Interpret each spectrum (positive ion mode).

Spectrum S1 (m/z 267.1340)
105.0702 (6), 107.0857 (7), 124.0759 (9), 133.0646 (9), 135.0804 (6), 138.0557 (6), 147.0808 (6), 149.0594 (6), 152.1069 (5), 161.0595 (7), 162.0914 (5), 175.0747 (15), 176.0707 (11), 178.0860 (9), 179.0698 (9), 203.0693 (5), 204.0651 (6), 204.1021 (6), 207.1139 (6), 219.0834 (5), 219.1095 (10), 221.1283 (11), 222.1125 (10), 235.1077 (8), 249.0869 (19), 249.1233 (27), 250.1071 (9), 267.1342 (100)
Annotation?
Ion formula probably C13H19N2O4+. Confidence 0.85. Retention 1.7 min.
Peak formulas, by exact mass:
  m/z 105.0702 C8H9+ (loss of C5H10N2O4)
  m/z 107.0857 C8H11+ (loss of C5H8N2O4)
  m/z 124.0759 C7H10NO+ (loss of C6H9NO3)
  m/z 133.0646 C9H9O+ (loss of C4H10N2O3)
  m/z 135.0804 C9H11O+ (loss of C4H8N2O3)
  m/z 138.0557 C7H8NO2+ (loss of C6H11NO2)
  m/z 147.0808 C10H11O+ (loss of C3H8N2O3)
  m/z 149.0594 C9H9O2+ (loss of C4H10N2O2)
  m/z 152.1069 C9H14NO+ (loss of C4H5NO3)
  m/z 161.0595 C10H9O2+ (loss of C3H10N2O2)
  m/z 162.0914 C10H12NO+ (loss of C3H7NO3)
  m/z 176.0707 C10H10NO2+ (loss of C3H9NO2)
  m/z 178.0860 C10H12NO2+ (loss of C3H7NO2)
  m/z 179.0698 C10H11O3+ (loss of C3H8N2O)
  m/z 204.1021 C12H14NO2+ (loss of CH5NO2)
  m/z 207.1139 C11H15N2O2+ (loss of C2H4O2)
  m/z 221.1283 C12H17N2O2+ (loss of CH2O2)
  m/z 222.1125 C12H16NO3+ (loss of CH3NO)
  m/z 235.1077 C12H15N2O3+ (loss of CH4O)
  m/z 249.1233 C13H17N2O3+ (loss of H2O)
  m/z 250.1071 C13H16NO4+ (loss of NH3)
  m/z 267.1342 C13H19N2O4+ precursor

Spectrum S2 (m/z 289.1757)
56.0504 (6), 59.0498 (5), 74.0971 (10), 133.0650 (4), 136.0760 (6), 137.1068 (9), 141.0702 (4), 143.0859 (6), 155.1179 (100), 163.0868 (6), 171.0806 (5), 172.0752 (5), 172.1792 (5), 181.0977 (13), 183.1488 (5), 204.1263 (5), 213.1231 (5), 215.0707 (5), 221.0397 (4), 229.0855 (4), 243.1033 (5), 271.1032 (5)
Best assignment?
By mass alone: 155.1179 C8H15N2O+. Formula candidates: C13H25N2O5+ 0.11. Retention 1.7 min.

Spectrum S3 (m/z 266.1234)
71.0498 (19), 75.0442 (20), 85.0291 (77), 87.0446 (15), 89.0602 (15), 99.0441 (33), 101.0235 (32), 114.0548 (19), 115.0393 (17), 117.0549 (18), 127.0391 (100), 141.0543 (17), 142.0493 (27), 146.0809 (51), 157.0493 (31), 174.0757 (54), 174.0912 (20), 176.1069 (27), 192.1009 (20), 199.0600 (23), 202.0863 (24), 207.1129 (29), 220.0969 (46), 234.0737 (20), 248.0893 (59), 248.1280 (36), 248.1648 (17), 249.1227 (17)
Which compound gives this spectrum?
Ion formula probably C10H20NO7+. This spectrum alone may not be enough to confirm it. Confidence 0.69. Retention 1.7 min.
Peak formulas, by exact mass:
  m/z 71.0498 C4H7O+ (loss of C6H13NO6)
  m/z 75.0442 C3H7O2+ (loss of C7H13NO5)
  m/z 85.0291 C4H5O2+ (loss of C6H15NO5)
  m/z 87.0446 C4H7O2+ (loss of C6H13NO5)
  m/z 89.0602 C4H9O2+ (loss of C6H11NO5)
  m/z 99.0441 C5H7O2+ (loss of C5H13NO5)
  m/z 101.0235 C4H5O3+ (loss of C6H15NO4)
  m/z 115.0393 C5H7O3+ (loss of C5H13NO4)
  m/z 117.0549 C5H9O3+ (loss of C5H11NO4)
  m/z 127.0391 C6H7O3+ (loss of C4H13NO4)
  m/z 141.0543 C7H9O3+ (loss of C3H11NO4)
  m/z 157.0493 C7H9O4+ (loss of C3H11NO3)
  m/z 174.0757 C7H12NO4+ (loss of C3H8O3)
  m/z 199.0600 C9H11O5+ (loss of CH9NO2)

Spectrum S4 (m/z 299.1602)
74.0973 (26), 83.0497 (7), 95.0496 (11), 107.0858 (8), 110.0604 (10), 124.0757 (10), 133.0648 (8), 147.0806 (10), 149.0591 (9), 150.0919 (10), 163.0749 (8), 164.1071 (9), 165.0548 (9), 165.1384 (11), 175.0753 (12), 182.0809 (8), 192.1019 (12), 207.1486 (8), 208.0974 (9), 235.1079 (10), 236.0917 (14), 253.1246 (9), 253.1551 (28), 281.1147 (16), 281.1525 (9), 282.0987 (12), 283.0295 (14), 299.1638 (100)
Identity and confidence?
Precursor loses CH2O2 to 253.1551, C3H9NO2 to 208.0974. By mass alone: 164.1071 C10H14NO+, 150.0919 C9H12NO+, 133.0648 C9H9O+, 124.0757 C7H10NO+, 110.0604 C6H8NO+, 107.0858 C8H11+, 95.0496 C6H7O+, 83.0497 C5H7O+. Retention 1.7 min.

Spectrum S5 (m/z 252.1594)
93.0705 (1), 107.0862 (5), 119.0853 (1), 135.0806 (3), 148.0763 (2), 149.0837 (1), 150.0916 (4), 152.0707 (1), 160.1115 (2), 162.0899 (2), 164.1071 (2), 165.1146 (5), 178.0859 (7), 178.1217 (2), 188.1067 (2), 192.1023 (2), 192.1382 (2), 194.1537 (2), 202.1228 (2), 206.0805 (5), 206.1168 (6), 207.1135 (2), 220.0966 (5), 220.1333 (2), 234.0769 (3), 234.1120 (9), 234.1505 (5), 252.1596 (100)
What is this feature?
Ion formula probably C14H22NO3+. Confidence 0.82. Retention 1.7 min.
Peak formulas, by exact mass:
  m/z 93.0705 C7H9+ (loss of C7H13NO3)
  m/z 107.0862 C8H11+ (loss of C6H11NO3)
  m/z 119.0853 C9H11+ (loss of C5H11NO3)
  m/z 135.0806 C9H11O+ (loss of C5H11NO2)
  m/z 148.0763 C9H10NO+ (loss of C5H12O2)
  m/z 149.0837 C9H11NO+•
  m/z 150.0916 C9H12NO+ (loss of C5H10O2)
  m/z 152.0707 C8H10NO2+ (loss of C6H12O)
  m/z 164.1071 C10H14NO+ (loss of C4H8O2)
  m/z 165.1146 C10H15NO+•
  m/z 178.0859 C10H12NO2+ (loss of C4H10O)
  m/z 188.1067 C12H14NO+ (loss of C2H8O2)
  m/z 192.1023 C11H14NO2+ (loss of C3H8O)
  m/z 192.1382 C12H18NO+ (loss of C2H4O2)
  m/z 194.1537 C12H20NO+ (loss of C2H2O2)
  m/z 202.1228 C13H16NO+ (loss of CH6O2)
  m/z 220.1333 C13H18NO2+ (loss of CH4O)
  m/z 234.1505 C14H20NO2+ (loss of H2O)
  m/z 252.1596 C14H22NO3+ precursor

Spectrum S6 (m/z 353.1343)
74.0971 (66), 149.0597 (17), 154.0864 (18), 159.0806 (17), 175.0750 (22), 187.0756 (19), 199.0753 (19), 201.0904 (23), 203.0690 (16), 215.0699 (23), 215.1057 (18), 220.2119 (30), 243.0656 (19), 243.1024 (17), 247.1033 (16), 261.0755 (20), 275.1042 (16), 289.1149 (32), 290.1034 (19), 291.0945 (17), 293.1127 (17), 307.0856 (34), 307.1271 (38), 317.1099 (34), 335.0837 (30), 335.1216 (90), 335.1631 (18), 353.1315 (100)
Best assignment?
By mass alone: 159.0806 C11H11O+, 154.0864 C8H12NO2+, 74.0971 C4H12N+. Retention 1.7 min.

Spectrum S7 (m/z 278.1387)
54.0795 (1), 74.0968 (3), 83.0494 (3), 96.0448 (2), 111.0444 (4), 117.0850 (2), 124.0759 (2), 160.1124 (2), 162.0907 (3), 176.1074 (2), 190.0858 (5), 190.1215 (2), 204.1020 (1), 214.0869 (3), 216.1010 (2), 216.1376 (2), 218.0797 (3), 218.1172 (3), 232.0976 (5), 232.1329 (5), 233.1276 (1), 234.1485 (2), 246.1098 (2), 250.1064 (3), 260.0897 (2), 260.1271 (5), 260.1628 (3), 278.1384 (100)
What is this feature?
C15H20NO4+; most likely C15H19NO4 as [M+H]+. No structure assigned. Confidence 0.80. Retention 1.7 min.
Peak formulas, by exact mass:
  m/z 74.0968 C4H12N+
  m/z 83.0494 C5H7O+ (loss of C10H13NO3)
  m/z 96.0448 C5H6NO+ (loss of C10H14O3)
  m/z 111.0444 C6H7O2+ (loss of C9H13NO2)
  m/z 124.0759 C7H10NO+ (loss of C8H10O3)
  m/z 160.1124 C11H14N+ (loss of C4H6O4)
  m/z 176.1074 C11H14NO+ (loss of C4H6O3)
  m/z 190.0858 C11H12NO2+ (loss of C4H8O2)
  m/z 204.1020 C12H14NO2+ (loss of C3H6O2)
  m/z 214.0869 C13H12NO2+ (loss of C2H8O2)
  m/z 218.1172 C13H16NO2+ (loss of C2H4O2)
  m/z 232.0976 C13H14NO3+ (loss of C2H6O)
  m/z 232.1329 C14H18NO2+ (loss of CH2O2)
  m/z 278.1384 C15H20NO4+ precursor

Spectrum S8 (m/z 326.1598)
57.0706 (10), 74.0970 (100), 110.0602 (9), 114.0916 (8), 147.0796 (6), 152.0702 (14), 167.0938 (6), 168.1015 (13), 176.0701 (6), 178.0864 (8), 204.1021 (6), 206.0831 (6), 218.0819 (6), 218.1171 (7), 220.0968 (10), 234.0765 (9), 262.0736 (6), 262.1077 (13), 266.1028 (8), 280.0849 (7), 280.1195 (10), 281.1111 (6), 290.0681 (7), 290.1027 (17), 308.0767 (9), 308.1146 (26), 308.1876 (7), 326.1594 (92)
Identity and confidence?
Ion formula probably C16H24NO6+. This spectrum alone may not be enough to confirm it. Confidence 0.80. Retention 1.7 min.
Peak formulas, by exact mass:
  m/z 57.0706 C4H9+
  m/z 74.0970 C4H12N+
  m/z 110.0602 C6H8NO+
  m/z 114.0916 C6H12NO+
  m/z 152.0702 C8H10NO2+ (loss of C8H14O4)
  m/z 168.1015 C9H14NO2+ (loss of C7H10O4)
  m/z 176.0701 C10H10NO2+ (loss of C6H14O4)
  m/z 178.0864 C10H12NO2+ (loss of C6H12O4)
  m/z 204.1021 C12H14NO2+ (loss of C4H10O4)
  m/z 220.0968 C12H14NO3+ (loss of C4H10O3)
  m/z 262.1077 C14H16NO4+ (loss of C2H8O2)
  m/z 266.1028 C13H16NO5+ (loss of C3H8O)
  m/z 280.1195 C14H18NO5+ (loss of C2H6O)
  m/z 326.1594 C16H24NO6+ precursor

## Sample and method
Source given for the study: environmental samples
Acquired on: Q Exactive
Study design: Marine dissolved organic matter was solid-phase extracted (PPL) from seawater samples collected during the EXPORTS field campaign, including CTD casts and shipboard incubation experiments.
Method: LC-MS/MS positive mode, Q Exactive
Material: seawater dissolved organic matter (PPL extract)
Setting: CTD cast seawater
Project: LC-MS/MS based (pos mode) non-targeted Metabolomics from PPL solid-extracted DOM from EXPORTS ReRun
Tags: dom, EXPORTS, Marine Metabolomics
